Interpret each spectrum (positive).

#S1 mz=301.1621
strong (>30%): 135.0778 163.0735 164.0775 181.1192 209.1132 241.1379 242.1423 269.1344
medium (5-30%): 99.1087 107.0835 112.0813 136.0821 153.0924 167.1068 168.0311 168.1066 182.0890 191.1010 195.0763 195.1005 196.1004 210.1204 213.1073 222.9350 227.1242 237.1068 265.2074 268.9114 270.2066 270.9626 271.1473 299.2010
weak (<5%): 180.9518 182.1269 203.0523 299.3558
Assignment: The ion is C15H25O6+. A better scan would help confirm this. Some main peaks are unassigned, so the spectrum may be mixed. It comes off at 350 s.

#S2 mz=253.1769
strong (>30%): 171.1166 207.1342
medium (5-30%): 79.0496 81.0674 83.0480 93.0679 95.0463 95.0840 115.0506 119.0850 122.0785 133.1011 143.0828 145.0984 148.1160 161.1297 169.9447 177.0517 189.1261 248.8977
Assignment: Neutral losses: C2H6O to 207.1342. No confident formula. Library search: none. It comes off at 429 s.

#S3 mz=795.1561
strong (>30%): 233.0266 409.0727
medium (5-30%): 127.0366 [C4H8NaO3+] 145.0236 162.0358 177.0536 [C10H9O3+] 178.0555 199.0338 203.0119 215.0112 252.9774 [C4H6NaO11+] 267.0113 384.3008 390.8465 406.1531 408.1254 411.0453 425.0430 441.0367 [C10H17O19+] 521.0834 [C12H25O22+] 614.2115
weak (<5%): 189.0105 270.0331 277.1179 [C17H18NaO2+] 279.0109 404.1120 410.0800 542.5244 699.4785 731.1140 791.3461
Assignment: [2M+Na]+ of C16H18O11; best candidate, uncertain: O-Feruloylgalactaric acid, COc1cc(C=CC(=O)OC(C(=O)O)C(O)C(O)C(O)C(=O)O)ccc1O. This ion alone may not settle the call. (p = 0.60). It comes off at 103 s.

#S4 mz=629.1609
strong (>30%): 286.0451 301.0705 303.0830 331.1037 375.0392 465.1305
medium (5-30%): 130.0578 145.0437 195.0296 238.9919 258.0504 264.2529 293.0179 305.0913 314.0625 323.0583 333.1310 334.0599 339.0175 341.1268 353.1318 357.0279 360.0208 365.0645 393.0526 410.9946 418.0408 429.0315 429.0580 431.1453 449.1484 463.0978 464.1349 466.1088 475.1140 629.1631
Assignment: Ranked ion formulas (unconfirmed): C29H29N2O14+, score 0.08. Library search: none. It comes off at 169 s.

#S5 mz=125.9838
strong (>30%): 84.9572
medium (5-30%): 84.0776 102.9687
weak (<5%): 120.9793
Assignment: Likely calcium adduct ion: CaC3H4NO2+. (p = 0.89). It comes off at 16 s.

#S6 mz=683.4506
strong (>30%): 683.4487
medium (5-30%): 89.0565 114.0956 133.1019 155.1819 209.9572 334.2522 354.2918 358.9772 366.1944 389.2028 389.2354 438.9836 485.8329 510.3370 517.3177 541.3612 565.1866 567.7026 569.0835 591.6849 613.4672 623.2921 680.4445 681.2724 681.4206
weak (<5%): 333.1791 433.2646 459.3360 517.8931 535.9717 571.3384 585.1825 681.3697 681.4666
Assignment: Best ion formula, uncertain: C39H64NaO8+. A better scan would help confirm this. It comes off at 581 s.

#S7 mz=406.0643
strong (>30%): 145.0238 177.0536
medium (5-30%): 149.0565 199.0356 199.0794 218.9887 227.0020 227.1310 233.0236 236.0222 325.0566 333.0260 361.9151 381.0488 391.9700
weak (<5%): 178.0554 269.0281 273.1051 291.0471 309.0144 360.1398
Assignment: Ranked ion formulas (unconfirmed): C14H17ClN3O9+, score 0.14. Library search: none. It comes off at 88 s.

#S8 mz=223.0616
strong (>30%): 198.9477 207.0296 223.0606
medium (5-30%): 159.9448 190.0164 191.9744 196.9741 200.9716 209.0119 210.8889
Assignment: Likely siloxane background ion. A better scan would help confirm this. (p = 0.93). It comes off at 552 s.

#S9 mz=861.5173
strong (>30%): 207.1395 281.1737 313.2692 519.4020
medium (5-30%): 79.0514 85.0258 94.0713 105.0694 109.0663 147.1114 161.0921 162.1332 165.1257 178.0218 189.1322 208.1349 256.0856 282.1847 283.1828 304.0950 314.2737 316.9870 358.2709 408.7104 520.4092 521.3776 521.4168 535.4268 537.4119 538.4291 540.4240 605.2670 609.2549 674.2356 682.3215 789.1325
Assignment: Neutral losses: C12H20O10 to 537.4119. No confident formula. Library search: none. It comes off at 565 s.

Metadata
Species: Citrus sinensis
Acquired on: maXis 4G
Preparation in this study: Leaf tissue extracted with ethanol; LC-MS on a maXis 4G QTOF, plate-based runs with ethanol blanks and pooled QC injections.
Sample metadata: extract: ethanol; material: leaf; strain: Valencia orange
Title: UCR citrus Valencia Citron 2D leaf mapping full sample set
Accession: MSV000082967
